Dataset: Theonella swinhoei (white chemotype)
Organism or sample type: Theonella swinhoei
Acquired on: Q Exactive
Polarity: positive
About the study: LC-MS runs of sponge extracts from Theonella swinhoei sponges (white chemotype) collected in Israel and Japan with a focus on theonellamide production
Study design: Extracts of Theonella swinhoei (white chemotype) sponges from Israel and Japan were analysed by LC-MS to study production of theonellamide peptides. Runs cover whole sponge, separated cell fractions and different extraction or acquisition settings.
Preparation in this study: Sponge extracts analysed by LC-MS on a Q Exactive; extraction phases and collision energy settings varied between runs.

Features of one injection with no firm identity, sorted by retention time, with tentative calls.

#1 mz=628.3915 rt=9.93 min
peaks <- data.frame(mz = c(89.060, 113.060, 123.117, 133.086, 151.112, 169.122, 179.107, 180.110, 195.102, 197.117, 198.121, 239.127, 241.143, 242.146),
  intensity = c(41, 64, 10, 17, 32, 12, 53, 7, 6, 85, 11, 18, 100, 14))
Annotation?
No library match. No formula scored well. Small ions: 123.117 C9H15+, 113.060 C6H9O2+, 89.060 C4H9O2+. Often a marker: 89.060 (polyethylene glycol unit); isomers are possible.

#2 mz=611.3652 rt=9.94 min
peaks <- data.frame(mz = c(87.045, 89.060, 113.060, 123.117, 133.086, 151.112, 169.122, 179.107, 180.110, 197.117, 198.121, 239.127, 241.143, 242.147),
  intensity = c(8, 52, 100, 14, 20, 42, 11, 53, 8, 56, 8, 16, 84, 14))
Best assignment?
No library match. No formula scored well. Small ions: 123.117 C9H15+, 113.060 C6H9O2+, 89.060 C4H9O2+, 87.045 C4H7O2+. Often a marker: 89.060 (polyethylene glycol unit); isomers are possible.

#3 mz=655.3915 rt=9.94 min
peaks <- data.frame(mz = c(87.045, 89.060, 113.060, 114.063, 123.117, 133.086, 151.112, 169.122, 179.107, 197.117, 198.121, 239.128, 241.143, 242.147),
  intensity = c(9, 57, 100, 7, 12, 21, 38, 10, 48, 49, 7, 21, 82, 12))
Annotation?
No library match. No formula scored well. Small ions: 123.117 C9H15+, 113.060 C6H9O2+, 89.060 C4H9O2+, 87.045 C4H7O2+. Often a marker: 89.060 (polyethylene glycol unit); isomers are possible.

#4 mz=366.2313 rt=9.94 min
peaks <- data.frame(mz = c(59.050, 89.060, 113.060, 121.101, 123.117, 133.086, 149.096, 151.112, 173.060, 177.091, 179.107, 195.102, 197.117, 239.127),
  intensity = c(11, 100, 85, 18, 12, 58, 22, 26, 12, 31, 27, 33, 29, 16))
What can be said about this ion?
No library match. No formula scored well. Small ions: 123.117 C9H15+, 121.101 C9H13+, 113.060 C6H9O2+, 89.060 C4H9O2+, 59.050 C3H7O+. Often a marker: 89.060 (polyethylene glycol unit); isomers are possible.

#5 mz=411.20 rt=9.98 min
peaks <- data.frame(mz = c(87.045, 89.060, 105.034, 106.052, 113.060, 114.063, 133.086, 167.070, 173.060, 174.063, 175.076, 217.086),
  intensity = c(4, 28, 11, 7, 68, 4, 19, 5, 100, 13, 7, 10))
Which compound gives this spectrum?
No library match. No formula scored well. Small ions: 113.060 C6H9O2+, 89.060 C4H9O2+. Often a marker: 89.060 (polyethylene glycol unit); isomers are possible.

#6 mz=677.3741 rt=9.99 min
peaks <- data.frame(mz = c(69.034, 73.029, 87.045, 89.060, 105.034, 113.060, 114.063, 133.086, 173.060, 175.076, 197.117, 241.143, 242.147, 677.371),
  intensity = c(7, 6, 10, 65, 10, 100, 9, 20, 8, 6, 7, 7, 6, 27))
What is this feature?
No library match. No formula scored well. Small ions: 113.060 C6H9O2+, 89.060 C4H9O2+, 87.045 C4H7O2+, 73.029 C3H5O2+, 69.034 C4H5O+. Often a marker: 89.060 (polyethylene glycol unit); isomers are possible.

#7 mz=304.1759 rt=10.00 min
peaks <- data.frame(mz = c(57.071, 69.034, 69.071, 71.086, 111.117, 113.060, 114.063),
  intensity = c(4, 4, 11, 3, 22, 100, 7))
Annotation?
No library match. No formula scored well. Small ions: 113.060 C6H9O2+, 111.117 C8H15+, 69.071 C5H9+.

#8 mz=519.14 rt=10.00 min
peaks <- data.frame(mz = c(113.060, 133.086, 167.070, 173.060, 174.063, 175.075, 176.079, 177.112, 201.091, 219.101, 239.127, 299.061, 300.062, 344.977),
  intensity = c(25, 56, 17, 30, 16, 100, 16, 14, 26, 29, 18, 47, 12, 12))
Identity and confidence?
Reads as metal adduct ion. A better scan would help confirm this.

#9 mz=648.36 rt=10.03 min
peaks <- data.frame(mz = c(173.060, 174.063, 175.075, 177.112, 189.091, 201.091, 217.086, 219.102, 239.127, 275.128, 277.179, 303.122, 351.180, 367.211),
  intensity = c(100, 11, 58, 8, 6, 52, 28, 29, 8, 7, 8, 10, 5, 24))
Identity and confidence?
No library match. No formula scored well.

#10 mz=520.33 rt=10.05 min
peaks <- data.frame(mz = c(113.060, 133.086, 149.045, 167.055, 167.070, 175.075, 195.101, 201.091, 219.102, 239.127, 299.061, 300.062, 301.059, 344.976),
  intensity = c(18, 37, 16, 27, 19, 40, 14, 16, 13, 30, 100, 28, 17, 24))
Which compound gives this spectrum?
Reads as siloxane background ion.

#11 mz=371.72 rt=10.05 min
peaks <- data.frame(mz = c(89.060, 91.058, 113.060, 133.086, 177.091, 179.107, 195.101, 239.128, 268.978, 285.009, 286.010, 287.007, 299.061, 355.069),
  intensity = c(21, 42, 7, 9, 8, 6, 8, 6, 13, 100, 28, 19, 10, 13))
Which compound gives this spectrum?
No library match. No formula scored well. Small ions: 113.060 C6H9O2+, 89.060 C4H9O2+. Often a marker: 89.060 (polyethylene glycol unit); isomers are possible.

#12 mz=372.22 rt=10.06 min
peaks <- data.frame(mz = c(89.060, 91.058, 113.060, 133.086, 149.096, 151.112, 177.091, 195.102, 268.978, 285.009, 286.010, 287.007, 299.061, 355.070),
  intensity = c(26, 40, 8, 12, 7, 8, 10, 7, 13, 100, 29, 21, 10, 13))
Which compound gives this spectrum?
Reads as siloxane background ion.

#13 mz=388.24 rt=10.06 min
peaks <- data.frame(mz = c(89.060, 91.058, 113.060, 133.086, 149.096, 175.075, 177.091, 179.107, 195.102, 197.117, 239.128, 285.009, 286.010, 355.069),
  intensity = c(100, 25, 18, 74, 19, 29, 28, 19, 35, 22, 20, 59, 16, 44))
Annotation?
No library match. No formula scored well. Small ions: 113.060 C6H9O2+, 89.060 C4H9O2+. Often a marker: 89.060 (polyethylene glycol unit); isomers are possible.

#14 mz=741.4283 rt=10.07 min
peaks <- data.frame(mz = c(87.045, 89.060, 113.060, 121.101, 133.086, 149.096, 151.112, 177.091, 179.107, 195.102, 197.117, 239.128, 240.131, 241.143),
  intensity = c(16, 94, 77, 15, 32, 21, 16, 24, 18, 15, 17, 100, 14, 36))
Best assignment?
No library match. No formula scored well. Small ions: 121.101 C9H13+, 113.060 C6H9O2+, 89.060 C4H9O2+, 87.045 C4H7O2+. Often a marker: 89.060 (polyethylene glycol unit); isomers are possible.

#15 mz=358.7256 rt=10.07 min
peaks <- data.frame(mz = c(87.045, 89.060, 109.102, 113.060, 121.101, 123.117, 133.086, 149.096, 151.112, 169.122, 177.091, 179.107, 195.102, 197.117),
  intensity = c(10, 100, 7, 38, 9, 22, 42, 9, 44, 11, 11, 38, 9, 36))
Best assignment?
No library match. No formula scored well. Small ions: 123.117 C9H15+, 121.101 C9H13+, 113.060 C6H9O2+, 109.102 C8H13+, 89.060 C4H9O2+, 87.045 C4H7O2+. Often a marker: 89.060 (polyethylene glycol unit); isomers are possible.

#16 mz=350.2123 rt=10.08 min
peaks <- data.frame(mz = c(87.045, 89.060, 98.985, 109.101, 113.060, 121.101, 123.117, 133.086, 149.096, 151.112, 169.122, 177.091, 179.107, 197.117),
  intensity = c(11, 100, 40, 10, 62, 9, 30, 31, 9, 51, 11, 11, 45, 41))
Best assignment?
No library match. No formula scored well. Small ions: 123.117 C9H15+, 121.101 C9H13+, 113.060 C6H9O2+, 109.101 C8H13+, 89.060 C4H9O2+, 87.045 C4H7O2+. Often a marker: 89.060 (polyethylene glycol unit); isomers are possible.

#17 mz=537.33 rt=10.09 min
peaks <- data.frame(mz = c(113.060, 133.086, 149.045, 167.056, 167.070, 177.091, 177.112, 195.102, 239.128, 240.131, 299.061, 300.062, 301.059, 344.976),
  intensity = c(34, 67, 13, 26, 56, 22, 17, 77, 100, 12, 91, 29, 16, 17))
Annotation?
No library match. No formula scored well. Small ions: 113.060 C6H9O2+.

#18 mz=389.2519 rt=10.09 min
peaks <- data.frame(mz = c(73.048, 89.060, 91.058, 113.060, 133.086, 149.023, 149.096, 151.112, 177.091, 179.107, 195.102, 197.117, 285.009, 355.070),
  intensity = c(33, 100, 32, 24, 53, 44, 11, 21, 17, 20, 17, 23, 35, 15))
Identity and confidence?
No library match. No formula scored well. Small ions: 113.060 C6H9O2+, 89.060 C4H9O2+. Often a marker: 89.060 (polyethylene glycol unit); isomers are possible.

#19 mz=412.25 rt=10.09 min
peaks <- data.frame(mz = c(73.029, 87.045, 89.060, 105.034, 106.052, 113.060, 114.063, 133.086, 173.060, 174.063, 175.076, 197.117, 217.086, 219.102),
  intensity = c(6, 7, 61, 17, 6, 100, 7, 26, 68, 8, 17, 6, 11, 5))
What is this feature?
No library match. No formula scored well. Small ions: 113.060 C6H9O2+, 89.060 C4H9O2+, 87.045 C4H7O2+, 73.029 C3H5O2+. Often a marker: 89.060 (polyethylene glycol unit); isomers are possible.

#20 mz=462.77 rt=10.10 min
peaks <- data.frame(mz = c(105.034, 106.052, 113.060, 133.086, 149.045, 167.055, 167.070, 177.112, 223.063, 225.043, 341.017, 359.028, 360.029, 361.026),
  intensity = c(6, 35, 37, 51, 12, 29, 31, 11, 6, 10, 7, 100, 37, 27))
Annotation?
Reads as siloxane background ion.

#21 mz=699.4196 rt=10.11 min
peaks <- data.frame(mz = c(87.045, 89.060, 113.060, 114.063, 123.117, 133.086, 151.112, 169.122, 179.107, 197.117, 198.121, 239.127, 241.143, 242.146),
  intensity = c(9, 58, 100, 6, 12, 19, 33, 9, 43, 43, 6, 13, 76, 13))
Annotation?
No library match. No formula scored well. Small ions: 123.117 C9H15+, 113.060 C6H9O2+, 89.060 C4H9O2+, 87.045 C4H7O2+. Often a marker: 89.060 (polyethylene glycol unit); isomers are possible.

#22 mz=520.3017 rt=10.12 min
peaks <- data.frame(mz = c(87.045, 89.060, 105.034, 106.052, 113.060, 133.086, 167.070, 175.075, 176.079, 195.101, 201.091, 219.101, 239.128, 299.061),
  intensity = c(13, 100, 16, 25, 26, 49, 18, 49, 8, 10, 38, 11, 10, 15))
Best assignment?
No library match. No formula scored well. Small ions: 113.060 C6H9O2+, 89.060 C4H9O2+, 87.045 C4H7O2+. Often a marker: 89.060 (polyethylene glycol unit); isomers are possible.

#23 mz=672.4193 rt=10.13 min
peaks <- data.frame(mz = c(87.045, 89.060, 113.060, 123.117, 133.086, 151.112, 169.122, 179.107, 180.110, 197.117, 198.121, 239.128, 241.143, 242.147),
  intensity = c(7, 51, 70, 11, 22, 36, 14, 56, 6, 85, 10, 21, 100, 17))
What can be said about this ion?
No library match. No formula scored well. Small ions: 123.117 C9H15+, 113.060 C6H9O2+, 89.060 C4H9O2+, 87.045 C4H7O2+. Often a marker: 89.060 (polyethylene glycol unit); isomers are possible.

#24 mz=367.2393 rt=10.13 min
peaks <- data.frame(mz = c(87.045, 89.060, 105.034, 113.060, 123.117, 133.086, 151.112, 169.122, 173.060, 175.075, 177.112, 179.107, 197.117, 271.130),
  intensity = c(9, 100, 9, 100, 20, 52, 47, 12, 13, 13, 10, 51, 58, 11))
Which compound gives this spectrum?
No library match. No formula scored well. Small ions: 123.117 C9H15+, 113.060 C6H9O2+, 89.060 C4H9O2+, 87.045 C4H7O2+. Often a marker: 89.060 (polyethylene glycol unit); isomers are possible.

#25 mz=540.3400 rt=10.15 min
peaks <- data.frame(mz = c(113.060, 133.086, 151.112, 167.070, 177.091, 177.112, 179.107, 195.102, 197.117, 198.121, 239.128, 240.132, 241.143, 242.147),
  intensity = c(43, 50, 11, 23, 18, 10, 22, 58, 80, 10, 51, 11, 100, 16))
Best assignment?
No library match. No formula scored well. Small ions: 113.060 C6H9O2+.

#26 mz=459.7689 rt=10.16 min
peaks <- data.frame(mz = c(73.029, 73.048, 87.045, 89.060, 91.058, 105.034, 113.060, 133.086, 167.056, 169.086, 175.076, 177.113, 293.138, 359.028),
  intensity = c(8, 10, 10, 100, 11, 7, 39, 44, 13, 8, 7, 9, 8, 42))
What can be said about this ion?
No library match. No formula scored well. Small ions: 113.060 C6H9O2+, 89.060 C4H9O2+, 87.045 C4H7O2+, 73.029 C3H5O2+. Often a marker: 89.060 (polyethylene glycol unit); isomers are possible.

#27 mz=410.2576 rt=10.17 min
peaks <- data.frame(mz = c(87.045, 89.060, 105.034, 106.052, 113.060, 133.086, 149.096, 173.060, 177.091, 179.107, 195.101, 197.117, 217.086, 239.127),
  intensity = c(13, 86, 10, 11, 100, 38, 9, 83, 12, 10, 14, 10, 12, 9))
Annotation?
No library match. No formula scored well. Small ions: 113.060 C6H9O2+, 89.060 C4H9O2+, 87.045 C4H7O2+. Often a marker: 89.060 (polyethylene glycol unit); isomers are possible.

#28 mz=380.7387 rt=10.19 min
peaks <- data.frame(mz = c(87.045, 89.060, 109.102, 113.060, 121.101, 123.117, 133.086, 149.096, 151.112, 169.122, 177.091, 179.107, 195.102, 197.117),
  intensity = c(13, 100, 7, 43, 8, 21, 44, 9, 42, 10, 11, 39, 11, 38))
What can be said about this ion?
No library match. No formula scored well. Small ions: 123.117 C9H15+, 121.101 C9H13+, 113.060 C6H9O2+, 109.102 C8H13+, 89.060 C4H9O2+, 87.045 C4H7O2+. Often a marker: 89.060 (polyethylene glycol unit); isomers are possible.

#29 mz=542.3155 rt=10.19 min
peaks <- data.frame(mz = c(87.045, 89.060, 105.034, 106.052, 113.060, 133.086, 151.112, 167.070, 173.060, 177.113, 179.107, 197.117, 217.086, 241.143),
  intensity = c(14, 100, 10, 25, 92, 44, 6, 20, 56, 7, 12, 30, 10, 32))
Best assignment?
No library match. No formula scored well. Small ions: 113.060 C6H9O2+, 89.060 C4H9O2+, 87.045 C4H7O2+. Often a marker: 89.060 (polyethylene glycol unit); isomers are possible.
